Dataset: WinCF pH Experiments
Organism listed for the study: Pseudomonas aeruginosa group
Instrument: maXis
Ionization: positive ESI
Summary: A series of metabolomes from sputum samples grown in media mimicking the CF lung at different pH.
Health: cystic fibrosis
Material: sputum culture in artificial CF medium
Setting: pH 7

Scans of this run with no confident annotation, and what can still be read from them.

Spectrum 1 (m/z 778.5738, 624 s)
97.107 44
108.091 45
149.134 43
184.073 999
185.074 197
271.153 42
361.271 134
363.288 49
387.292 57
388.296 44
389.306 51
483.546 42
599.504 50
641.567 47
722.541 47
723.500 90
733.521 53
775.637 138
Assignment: Best ion formula, uncertain: C45H81NO7P+. This scan alone may not settle the call. (p = 0.73).
Fragment ions: m/z 599.504 C39H67O4+ | m/z 389.306 C25H41O3+ | m/z 388.296 C21H43NO3P+ | m/z 363.288 C23H39O3+

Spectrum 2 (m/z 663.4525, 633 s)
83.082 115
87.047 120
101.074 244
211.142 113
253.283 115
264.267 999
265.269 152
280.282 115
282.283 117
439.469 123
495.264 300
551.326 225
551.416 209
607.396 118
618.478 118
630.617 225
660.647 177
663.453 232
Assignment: Ion formula C42H64O4P+; adduct and structure open. This scan alone may not settle the call. Some main peaks are unassigned, so the spectrum may be mixed.

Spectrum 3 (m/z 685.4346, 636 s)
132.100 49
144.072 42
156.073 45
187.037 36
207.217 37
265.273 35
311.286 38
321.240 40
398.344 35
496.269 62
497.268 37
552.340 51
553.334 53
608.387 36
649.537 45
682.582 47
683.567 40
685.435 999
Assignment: Ion formula C42H63NaO4P+; adduct and structure open. Another ion of the same compound would help confirm this.

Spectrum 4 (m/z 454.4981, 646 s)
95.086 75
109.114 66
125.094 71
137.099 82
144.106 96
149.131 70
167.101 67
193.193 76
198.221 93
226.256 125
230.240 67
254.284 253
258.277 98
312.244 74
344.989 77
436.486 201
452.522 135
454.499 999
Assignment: Best ion formula, uncertain: C30H64NO+.

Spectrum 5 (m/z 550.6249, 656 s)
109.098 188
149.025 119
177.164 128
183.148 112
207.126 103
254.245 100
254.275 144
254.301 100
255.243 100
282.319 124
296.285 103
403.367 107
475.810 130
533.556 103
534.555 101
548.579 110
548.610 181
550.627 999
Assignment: Best ion formula, uncertain: C38H80N+. This scan alone may not settle the call.

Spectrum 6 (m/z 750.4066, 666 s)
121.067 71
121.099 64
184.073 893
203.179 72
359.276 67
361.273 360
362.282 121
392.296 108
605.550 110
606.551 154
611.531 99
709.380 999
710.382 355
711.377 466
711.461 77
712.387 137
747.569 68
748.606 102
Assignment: Tentative formulas, best first: C39H60NO13+ 0.23.

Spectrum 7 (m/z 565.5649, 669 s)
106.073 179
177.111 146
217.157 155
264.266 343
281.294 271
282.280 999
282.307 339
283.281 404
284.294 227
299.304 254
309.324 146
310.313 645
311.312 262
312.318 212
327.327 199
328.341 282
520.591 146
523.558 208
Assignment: Best ion formula, uncertain: C36H73N2O2+. The call may need more than this one scan.

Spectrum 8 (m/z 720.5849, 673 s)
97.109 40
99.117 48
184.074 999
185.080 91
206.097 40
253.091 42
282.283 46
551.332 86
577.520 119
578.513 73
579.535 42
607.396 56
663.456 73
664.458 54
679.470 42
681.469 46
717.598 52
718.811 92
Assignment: Tentatively the lipid PC O-32:0 (C40H82NO7P, [M+H]+). This scan alone may not settle the call. (p = 0.66).
Fragment ions: m/z 579.535 C37H71O4+ | m/z 577.520 C37H69O4+ | m/z 99.117 C7H15+

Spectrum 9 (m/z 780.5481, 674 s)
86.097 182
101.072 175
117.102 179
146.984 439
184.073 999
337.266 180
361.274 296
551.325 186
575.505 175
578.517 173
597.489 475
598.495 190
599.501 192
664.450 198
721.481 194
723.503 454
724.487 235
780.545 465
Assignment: Likely the lipid PC 36:5 (C44H78NO8P, [M+H]+). This scan alone may not settle the call. (p = 0.72).
Fragment ions: m/z 780.545 C44H79NO8P+ precursor | m/z 724.487 C40H71NO8P+ (loss of C4H8) | m/z 721.481 C41H70O8P+ (loss of C3H9N) | m/z 664.450 C41H63NO4P+ | m/z 599.501 C39H67O4+ | m/z 597.489 C39H65O4+ | m/z 361.274 C23H37O3+ | m/z 146.984 C4H4O4P+ | m/z 86.097 C5H12N+

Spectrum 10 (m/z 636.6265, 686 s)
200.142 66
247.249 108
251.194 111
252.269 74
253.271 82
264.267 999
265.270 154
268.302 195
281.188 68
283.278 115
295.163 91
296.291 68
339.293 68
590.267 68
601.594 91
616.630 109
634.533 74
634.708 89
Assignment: Likely formula C41H81NO3 ([M+H]+, ion C41H82NO3+). Class: Sphingolipids. (p = 0.82).
Fragment ions: m/z 601.594 C41H77O2+ (loss of H2O + NH3) | m/z 264.267 C18H34N+ | m/z 252.269 C17H34N+

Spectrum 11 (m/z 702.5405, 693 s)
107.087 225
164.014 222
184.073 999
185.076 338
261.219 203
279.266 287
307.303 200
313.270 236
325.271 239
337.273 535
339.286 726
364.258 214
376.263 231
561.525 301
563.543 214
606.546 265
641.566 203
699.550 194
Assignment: Best ion formula, uncertain: C39H77NO7P+.

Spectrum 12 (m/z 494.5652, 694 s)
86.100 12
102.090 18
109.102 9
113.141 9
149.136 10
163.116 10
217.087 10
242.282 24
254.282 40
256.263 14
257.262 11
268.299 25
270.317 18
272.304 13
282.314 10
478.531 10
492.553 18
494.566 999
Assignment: Best ion formula, uncertain: C34H72N+.

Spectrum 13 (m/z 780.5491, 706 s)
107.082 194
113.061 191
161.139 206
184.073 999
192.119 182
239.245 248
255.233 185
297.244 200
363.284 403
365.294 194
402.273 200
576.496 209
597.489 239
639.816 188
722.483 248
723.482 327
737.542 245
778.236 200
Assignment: Best ion formula, uncertain: C42H80NNaO8P+. This scan alone may not settle the call. (p = 0.86).
Fragment ions: m/z 737.542 C41H79NaO7P+ (loss of HNCO) | m/z 723.482 C38H71NNaO8P+• | m/z 722.483 C39H72NaO8P+• | m/z 597.489 C39H65O4+ | m/z 402.273 C19H42NNaO4P+ | m/z 297.244 C18H33O3+ | m/z 255.233 C16H31O2+

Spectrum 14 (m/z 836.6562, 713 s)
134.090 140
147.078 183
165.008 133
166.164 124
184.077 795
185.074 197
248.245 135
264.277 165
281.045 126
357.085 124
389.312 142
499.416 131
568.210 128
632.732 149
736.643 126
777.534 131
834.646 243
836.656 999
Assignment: Best ion formula, uncertain: C49H91NO7P+. This scan alone may not settle the call.

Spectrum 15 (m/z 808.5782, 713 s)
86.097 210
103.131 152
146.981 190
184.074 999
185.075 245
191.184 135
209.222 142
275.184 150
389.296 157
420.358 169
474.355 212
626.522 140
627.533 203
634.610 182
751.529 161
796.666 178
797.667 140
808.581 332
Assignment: Best ion formula, uncertain: C44H84NNaO8P+. Another ion of the same compound would help confirm this. (p = 0.64).
Fragment ions: m/z 808.581 C44H84NNaO8P+ precursor | m/z 626.522 C35H74NNaO4P+ | m/z 275.184 C14H27O5+ | m/z 146.981 C2H5NaO4P+ | m/z 86.097 C5H12N+

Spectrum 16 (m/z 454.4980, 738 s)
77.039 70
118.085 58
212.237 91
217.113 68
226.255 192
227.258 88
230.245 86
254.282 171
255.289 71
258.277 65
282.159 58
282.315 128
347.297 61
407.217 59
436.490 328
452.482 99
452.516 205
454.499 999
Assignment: Best ion formula, uncertain: C30H64NO+.

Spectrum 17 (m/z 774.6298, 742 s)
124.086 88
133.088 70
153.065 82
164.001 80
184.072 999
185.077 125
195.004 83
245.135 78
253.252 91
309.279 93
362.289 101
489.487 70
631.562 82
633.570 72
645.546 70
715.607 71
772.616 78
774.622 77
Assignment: Low-mass fragments fit 124.086 C6H10N3+.

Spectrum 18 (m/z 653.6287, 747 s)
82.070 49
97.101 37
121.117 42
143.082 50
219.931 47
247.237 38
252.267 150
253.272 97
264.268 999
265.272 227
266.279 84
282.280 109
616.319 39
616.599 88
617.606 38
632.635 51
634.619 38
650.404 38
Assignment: Tentatively the lipid Cer 41:1;O3 (C41H81NO4, [M+H]+). The selected precursor is its M+1 isotope peak. (p = 0.58)

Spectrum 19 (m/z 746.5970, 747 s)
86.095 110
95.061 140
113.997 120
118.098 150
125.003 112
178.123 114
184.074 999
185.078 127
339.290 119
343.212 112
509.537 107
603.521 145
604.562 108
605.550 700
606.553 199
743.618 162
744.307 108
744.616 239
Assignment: Low-mass fragments fit 118.098 C4H12N3O+, 95.061 C5H7N2+.

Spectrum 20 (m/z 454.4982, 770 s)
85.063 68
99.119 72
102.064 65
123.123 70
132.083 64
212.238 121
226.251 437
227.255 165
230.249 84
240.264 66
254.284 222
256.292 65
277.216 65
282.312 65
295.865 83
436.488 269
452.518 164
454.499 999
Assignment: Best ion formula, uncertain: C30H64NO+.

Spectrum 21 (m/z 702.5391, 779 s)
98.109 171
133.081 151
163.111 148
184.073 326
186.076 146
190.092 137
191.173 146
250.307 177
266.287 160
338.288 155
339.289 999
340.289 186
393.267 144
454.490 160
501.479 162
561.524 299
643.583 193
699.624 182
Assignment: Best ion formula, uncertain: C39H77NO7P+. This scan alone may not settle the call. (p = 0.82).
Fragment ions: m/z 561.524 C37H69O3+ | m/z 339.289 C21H39O3+ | m/z 186.076 C8H12NO4+ | m/z 163.111 C11H15O+

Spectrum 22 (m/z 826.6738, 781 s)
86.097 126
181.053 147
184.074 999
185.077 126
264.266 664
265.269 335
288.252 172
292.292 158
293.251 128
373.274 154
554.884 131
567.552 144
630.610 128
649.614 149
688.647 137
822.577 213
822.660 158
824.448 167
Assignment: Low-mass fragments fit 86.097 C5H12N+.

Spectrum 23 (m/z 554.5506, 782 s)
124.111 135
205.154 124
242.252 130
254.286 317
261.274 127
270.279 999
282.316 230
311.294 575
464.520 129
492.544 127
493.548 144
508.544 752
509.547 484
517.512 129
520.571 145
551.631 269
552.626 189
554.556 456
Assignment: Best ion formula, uncertain: C35H72NO3+. (p = 0.81).
Fragment ions: m/z 554.556 C35H72NO3+ precursor | m/z 508.544 C34H70NO+ (loss of CH2O2) | m/z 464.520 C32H66N+ (loss of C3H6O3) | m/z 311.294 C20H39O2+ | m/z 282.316 C19H40N+ | m/z 270.279 C17H36NO+ | m/z 124.111 C8H14N+

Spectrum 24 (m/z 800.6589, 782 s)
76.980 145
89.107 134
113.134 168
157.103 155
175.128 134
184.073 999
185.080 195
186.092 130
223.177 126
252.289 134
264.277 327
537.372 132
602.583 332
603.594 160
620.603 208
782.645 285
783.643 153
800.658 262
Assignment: Losses from the precursor: H2O to 782.645. Low-mass fragments fit 89.107 C4H13N2+.

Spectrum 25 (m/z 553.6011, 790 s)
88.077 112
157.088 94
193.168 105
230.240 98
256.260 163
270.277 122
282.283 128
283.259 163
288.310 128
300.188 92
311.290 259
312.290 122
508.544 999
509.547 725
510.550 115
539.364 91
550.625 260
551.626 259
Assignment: Losses from the precursor: C2H7N to 508.544. Low-mass fragments fit 88.077 C4H10NO+.

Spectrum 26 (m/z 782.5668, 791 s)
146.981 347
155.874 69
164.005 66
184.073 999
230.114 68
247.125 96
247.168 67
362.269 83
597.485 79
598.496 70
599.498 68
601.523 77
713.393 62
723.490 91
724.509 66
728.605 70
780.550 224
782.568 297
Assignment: Likely formula C44H80NO8P ([M+H]+, ion C44H81NO8P+). Class: Glycerophospholipids. (p = 0.77).
Fragment ions: m/z 782.568 C44H81NO8P+ precursor | m/z 723.490 C41H72O8P+ (loss of C3H9N) | m/z 362.269 C22H36NO3+ | m/z 247.168 C16H23O2+ | m/z 230.114 C7H21NO5P+

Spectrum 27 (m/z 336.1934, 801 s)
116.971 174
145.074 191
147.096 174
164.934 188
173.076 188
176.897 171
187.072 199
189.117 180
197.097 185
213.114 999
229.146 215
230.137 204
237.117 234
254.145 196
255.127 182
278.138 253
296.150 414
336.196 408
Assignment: Best ion formula, uncertain: C18H22N7+. Some main peaks are unassigned, so the spectrum may be mixed.
